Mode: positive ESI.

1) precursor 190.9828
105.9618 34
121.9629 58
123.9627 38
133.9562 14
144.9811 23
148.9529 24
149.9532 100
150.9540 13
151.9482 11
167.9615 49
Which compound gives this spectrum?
Reads as inorganic or metal-containing ion. tR 14.9 min.

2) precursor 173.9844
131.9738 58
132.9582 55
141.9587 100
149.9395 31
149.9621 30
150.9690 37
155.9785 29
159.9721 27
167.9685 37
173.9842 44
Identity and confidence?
Reads as inorganic or metal-containing ion. This scan alone may not settle the call. tR 14.9 min.

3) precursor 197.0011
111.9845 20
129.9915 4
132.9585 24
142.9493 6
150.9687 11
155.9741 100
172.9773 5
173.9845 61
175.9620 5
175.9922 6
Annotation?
Reads as inorganic or metal-containing ion. tR 14.9 min.

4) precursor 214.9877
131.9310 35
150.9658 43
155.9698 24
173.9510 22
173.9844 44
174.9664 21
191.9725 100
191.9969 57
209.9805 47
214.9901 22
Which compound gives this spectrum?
Reads as inorganic or metal-containing ion. This scan alone may not settle the call. tR 14.9 min.

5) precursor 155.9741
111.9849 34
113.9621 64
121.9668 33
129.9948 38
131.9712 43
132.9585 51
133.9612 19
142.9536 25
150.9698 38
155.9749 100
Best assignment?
Reads as inorganic or metal-containing ion. tR 14.9 min.

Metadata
Species: Citrus sinensis
Instrument: maXis 4G
Strain: Valencia orange
Material: leaf
Extract: ethanol
Data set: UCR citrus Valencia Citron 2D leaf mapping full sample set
